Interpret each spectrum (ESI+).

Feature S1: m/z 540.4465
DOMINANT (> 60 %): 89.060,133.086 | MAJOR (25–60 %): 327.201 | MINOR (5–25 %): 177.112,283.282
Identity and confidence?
[M+NH4]+ of C28H58O8; a weak lead is CCCCCCCCCCCCCCOCCOCCOCCOCCOCCOCCOCCO or something close to it. Elutes at 5.4 min.
Assigned peaks: 327.201 C14H31O8+
Candidates for C28H58O8 [M+NH4]+, with the chance of each: CCCCCCCCCCCCCCOCCOCCOCCOCCOCCOCCOCCO 0.60 | not listed 0.40

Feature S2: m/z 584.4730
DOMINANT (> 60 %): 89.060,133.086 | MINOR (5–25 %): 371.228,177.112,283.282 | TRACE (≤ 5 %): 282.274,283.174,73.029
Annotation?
[M+NH4]+ of C30H62O9; a weak lead is CCCCCCCCCCCCCCOCCOCCOCCOCCOCCOCCOCCOCCO or something close to it. Likely class: Organooxygen compounds. Elutes at 5.3 min.
Assigned peaks: 371.228 C16H35O9+ | 177.112 C8H17O4+ | 133.086 C6H13O3+ | 89.060 C4H9O2+
Candidates for C30H62O9 [M+NH4]+, with the chance of each: CCCCCCCCCCCCCCOCCOCCOCCOCCOCCOCCOCCOCCO 0.61 | not listed 0.39

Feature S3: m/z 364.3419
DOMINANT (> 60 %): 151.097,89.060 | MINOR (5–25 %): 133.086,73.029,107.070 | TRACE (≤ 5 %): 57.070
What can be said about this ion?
[M+NH4]+ of C20H42O4; a weak lead is 2-[2-(2-tetradecoxyethoxy)ethoxy]ethanol, CCCCCCCCCCCCCCOCCOCCOCCO or something close to it. Likely class: Organooxygen compounds. Elutes at 5.4 min.
Assigned peaks: 151.097 C6H15O4+ | 107.070 C4H11O3+ | 73.029 C3H5O2+
Candidates for C20H42O4 [M+NH4]+, with the chance of each: 2-[2-(2-tetradecoxyethoxy)ethoxy]ethanol, CCCCCCCCCCCCCCOCCOCCOCCO 0.59 | not listed 0.41

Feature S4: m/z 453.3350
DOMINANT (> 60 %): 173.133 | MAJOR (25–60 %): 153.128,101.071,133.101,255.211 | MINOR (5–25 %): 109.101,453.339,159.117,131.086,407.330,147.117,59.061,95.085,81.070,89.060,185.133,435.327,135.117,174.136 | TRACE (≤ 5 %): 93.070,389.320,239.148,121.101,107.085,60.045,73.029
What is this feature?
Ion C30H45O3+, likely [M+H]+ of C30H44O3; structure open. Elutes at 5.3 min.
Assigned peaks: 453.339 precursor | 435.327 C30H43O2+ loss of H2O | 407.330 C29H43O+ loss of CH2O2 | 255.211 C19H27+ | 185.133 C14H17+ | 173.133 C13H17+ | 159.117 C12H15+ | 153.128 C10H17O+ | 147.117 C11H15+ | 135.117 C10H15+ | 133.101 C10H13+ | 131.086 C10H11+ | 109.101 C8H13+ | 95.085 C7H11+ | 81.070 C6H9+

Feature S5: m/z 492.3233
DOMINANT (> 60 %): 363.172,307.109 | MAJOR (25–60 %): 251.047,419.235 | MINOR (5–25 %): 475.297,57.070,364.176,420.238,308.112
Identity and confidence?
Tentatively bis(2,4-ditert-butylphenyl) hydrogen phosphate, CC(C)(C)c1ccc(OP(=O)(O)Oc2ccc(C(C)(C)C)cc2C(C)(C)C)c(C(C)(C)C)c1 (C28H43O4P, [M+NH4]+). Elutes at 5.4 min.
Assigned peaks: 475.297 C28H44O4P+ loss of NH3 | 419.235 C24H36O4P+ loss of C4H11N | 363.172 C20H28O4P+ | 307.109 C16H20O4P+ | 251.047 C12H12O4P+ | 57.070 C4H9+
Candidates for C28H43O4P [M+NH4]+, with the chance of each: bis(2,4-ditert-butylphenyl) hydrogen phosphate, CC(C)(C)c1ccc(OP(=O)(O)Oc2ccc(C(C)(C)C)cc2C(C)(C)C)c(C(C)(C)C)c1 0.64 | bis(2,6-ditert-butylphenyl) hydrogen phosphate, CC(C)(C)c1cccc(C(C)(C)C)c1OP(=O)(O)Oc1c(C(C)(C)C)cccc1C(C)(C)C 0.04 | bis(3,5-ditert-butylphenyl) hydrogen phosphate, CC(C)(C)c1cc(OP(=O)(O)Oc2cc(C(C)(C)C)cc(C(C)(C)C)c2)cc(C(C)(C)C)c1 0.03 | not listed 0.29

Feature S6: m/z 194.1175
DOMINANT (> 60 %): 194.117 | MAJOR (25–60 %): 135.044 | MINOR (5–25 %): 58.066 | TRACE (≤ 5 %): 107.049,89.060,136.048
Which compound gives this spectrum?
Ion C11H16NO2+, likely [M]+ of C11H16NO2; structure open. Elutes at 5.4 min.
Assigned peaks: 194.117 precursor | 135.044 C8H7O2+ loss of C3H9N | 107.049 C7H7O+ loss of C4H9NO | 58.066 C3H8N+
Candidates for C11H16NO2 [M]+, with the chance of each: (4-carboxyphenyl)methyl-trimethylazanium, C[N+](C)(C)Cc1ccc(C(=O)O)cc1 0.57 | (3-carboxyphenyl)methyl-trimethylazanium, C[N+](C)(C)Cc1cccc(C(=O)O)c1 0.06 | not listed 0.37

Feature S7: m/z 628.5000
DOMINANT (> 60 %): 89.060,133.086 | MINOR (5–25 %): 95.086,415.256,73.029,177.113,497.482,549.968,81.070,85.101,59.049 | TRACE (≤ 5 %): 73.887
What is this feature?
[M+NH4]+ of C32H66O10; a weak lead is CCCCCCCCCCCCCCOCCOCCOCCOCCOCCOCCOCCOCCOCCO or something close to it. Elutes at 5.3 min.
Assigned peaks: 415.256 C18H39O10+ | 177.113 C8H17O4+ | 133.086 C6H13O3+ | 95.086 C7H11+ | 89.060 C4H9O2+ | 85.101 C6H13+ | 81.070 C6H9+ | 73.029 C3H5O2+ | 59.049 C3H7O+
Candidates for C32H66O10 [M+NH4]+, with the chance of each: CCCCCCCCCCCCCCOCCOCCOCCOCCOCCOCCOCCOCCOCCO 0.64 | not listed 0.36

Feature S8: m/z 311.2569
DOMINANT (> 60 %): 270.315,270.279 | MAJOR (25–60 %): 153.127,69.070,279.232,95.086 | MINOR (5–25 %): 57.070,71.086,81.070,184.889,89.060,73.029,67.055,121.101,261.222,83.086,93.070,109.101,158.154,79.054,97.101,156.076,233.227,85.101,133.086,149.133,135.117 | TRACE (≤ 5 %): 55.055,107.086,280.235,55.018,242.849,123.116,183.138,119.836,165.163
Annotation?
Tentative composition C19H35O3+. This scan alone may not settle the call. Elutes at 5.4 min.
Assigned peaks: 279.232 C18H31O2+ loss of CH4O | 261.222 C18H29O+ loss of CH6O2 | 233.227 C17H29+ loss of C2H6O3 | 153.127 C10H17O+ | 149.133 C11H17+ | 135.117 C10H15+ | 123.116 C9H15+ | 121.101 C9H13+ | 109.101 C8H13+ | 107.086 C8H11+ | 97.101 C7H13+ | 95.086 C7H11+ | 93.070 C7H9+ | 85.101 C6H13+ | 83.086 C6H11+ | 81.070 C6H9+ | 79.054 C6H7+ | 73.029 C3H5O2+ | 71.086 C5H11+ | 69.070 C5H9+ | 67.055 C5H7+ | 57.070 C4H9+ | 55.055 C4H7+ | 55.018 C3H3O+

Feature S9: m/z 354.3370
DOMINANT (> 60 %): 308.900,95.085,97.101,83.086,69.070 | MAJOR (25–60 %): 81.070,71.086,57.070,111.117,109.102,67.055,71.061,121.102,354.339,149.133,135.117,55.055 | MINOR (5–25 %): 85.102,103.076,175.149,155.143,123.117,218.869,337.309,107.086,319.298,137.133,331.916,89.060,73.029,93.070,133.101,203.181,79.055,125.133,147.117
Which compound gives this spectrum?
Ion formula C22H44NO2+; adduct and structure open. Elutes at 5.4 min.
Assigned peaks: 354.339 precursor | 337.309 C22H41O2+ loss of NH3 | 319.298 C22H39O+ loss of H2O + NH3 | 175.149 C13H19+ | 155.143 C10H19O+ | 149.133 C11H17+ | 147.117 C11H15+ | 137.133 C10H17+ | 135.117 C10H15+ | 133.101 C10H13+ | 125.133 C9H17+ | 123.117 C9H15+ | 121.102 C9H13+ | 111.117 C8H15+ | 109.102 C8H13+ | 107.086 C8H11+ | 103.076 C5H11O2+ | 97.101 C7H13+ | 95.085 C7H11+ | 93.070 C7H9+ | 85.102 C6H13+ | 83.086 C6H11+ | 81.070 C6H9+ | 79.055 C6H7+ | 73.029 C3H5O2+ | 71.086 C5H11+ | 69.070 C5H9+ | 67.055 C5H7+ | 57.070 C4H9+ | 55.055 C4H7+

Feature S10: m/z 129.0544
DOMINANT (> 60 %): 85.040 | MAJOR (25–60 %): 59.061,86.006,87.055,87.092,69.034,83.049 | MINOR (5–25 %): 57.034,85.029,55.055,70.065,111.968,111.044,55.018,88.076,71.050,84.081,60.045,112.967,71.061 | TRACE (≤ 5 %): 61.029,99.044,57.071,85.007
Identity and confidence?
Mass differences fit H2O to 111.044, CH2O2 to 83.049, C2H4O2 to 69.034, C2H2O3 to 55.055. By mass alone: 87.055 C3H7N2O+, 85.040 C3H5N2O+, 85.029 C4H5O2+, 71.061 C3H7N2+, 71.050 C4H7O+, 69.034 C4H5O+, 60.045 C2H6NO+, 59.061 C2H7N2+, 57.034 C3H5O+, 55.055 C4H7+, 55.018 C3H3O+. No confident formula. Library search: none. Elutes at 5.4 min.

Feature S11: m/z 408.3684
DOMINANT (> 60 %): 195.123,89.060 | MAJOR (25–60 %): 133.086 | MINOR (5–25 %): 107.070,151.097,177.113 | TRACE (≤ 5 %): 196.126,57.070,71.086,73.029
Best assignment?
[M+NH4]+ of C22H46O5; a weak lead is 2-[2-[2-(2-tetradecoxyethoxy)ethoxy]ethoxy]ethanol, CCCCCCCCCCCCCCOCCOCCOCCOCCO or something close to it. Likely class: Organooxygen compounds. Elutes at 5.4 min.
Assigned peaks: 195.123 C8H19O5+ | 151.097 C6H15O4+ | 107.070 C4H11O3+
Candidates for C22H46O5 [M+NH4]+, with the chance of each: 2-[2-[2-(2-tetradecoxyethoxy)ethoxy]ethoxy]ethanol, CCCCCCCCCCCCCCOCCOCCOCCOCCO 0.64 | not listed 0.36

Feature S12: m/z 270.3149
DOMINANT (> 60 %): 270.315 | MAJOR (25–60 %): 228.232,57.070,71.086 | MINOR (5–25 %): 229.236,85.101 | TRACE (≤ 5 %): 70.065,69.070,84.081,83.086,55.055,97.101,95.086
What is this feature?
Ion formula C18H40N+; adduct and structure open. This scan alone may not settle the call. Elutes at 5.4 min.
Assigned peaks: 270.315 precursor | 97.101 C7H13+ | 85.101 C6H13+ | 83.086 C6H11+ | 71.086 C5H11+ | 69.070 C5H9+ | 57.070 C4H9+ | 55.055 C4H7+

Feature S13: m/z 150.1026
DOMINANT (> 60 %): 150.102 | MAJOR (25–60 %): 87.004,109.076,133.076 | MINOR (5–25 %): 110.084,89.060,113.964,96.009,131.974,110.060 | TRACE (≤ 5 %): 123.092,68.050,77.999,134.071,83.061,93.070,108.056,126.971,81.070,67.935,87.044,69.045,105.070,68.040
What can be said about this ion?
Ion formula C8H12N3+; adduct and structure open. Elutes at 5.3 min.

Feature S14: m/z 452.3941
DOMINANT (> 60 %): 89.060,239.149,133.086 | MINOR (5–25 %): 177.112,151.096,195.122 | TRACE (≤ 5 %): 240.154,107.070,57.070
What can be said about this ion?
[M+NH4]+ of C24H50O6; probably CCCCCCCCCCCCCCOCCOCCOCCOCCOCCO or a near isomer. Elutes at 5.4 min.
Assigned peaks: 239.149 C10H23O6+ | 195.122 C8H19O5+ | 151.096 C6H15O4+
Candidates for C24H50O6 [M+NH4]+, with the chance of each: CCCCCCCCCCCCCCOCCOCCOCCOCCOCCO 0.75 | not listed 0.25

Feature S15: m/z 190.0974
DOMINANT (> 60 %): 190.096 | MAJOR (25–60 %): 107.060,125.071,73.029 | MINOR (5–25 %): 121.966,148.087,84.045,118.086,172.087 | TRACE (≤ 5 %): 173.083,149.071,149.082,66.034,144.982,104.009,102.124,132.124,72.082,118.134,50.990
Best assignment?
Mass differences fit H2O to 172.087, C2H2O to 148.087. By mass alone: 148.087 C8H10N3+, 107.060 C6H7N2+, 84.045 C4H6NO+, 66.034 C4H4N+. Commonly read as 84.045 (glutamate or glutamine fragment), though other structures fit. No confident formula. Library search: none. Elutes at 5.4 min.

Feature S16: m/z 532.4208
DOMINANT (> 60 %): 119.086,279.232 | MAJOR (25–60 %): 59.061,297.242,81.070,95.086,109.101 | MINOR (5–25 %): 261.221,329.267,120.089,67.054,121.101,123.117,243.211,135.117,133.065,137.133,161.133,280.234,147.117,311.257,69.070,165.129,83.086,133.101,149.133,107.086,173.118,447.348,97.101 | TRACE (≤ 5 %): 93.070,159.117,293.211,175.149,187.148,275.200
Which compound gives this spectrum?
By mass alone: 173.118 C9H17O3+, 161.133 C12H17+, 149.133 C11H17+, 147.117 C11H15+, 137.133 C10H17+, 135.117 C10H15+, 133.101 C10H13+, 123.117 C9H15+, 121.101 C9H13+, 119.086 C9H11+, 109.101 C8H13+, 107.086 C8H11+, 97.101 C7H13+, 95.086 C7H11+, 83.086 C6H11+, 81.070 C6H9+, 69.070 C5H9+, 67.054 C5H7+, 59.061 C2H7N2+. Ranked ion formulas (unconfirmed): C30H54N5O3+ 0.11. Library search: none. Elutes at 5.4 min.

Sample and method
Source given for the study: environmental samples
Acquired on: Q Exactive
Preparation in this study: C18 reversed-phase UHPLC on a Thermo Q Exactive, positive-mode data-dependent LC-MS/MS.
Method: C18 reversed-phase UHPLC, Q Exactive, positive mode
Title: EMP 500 Metabolomics
Keywords: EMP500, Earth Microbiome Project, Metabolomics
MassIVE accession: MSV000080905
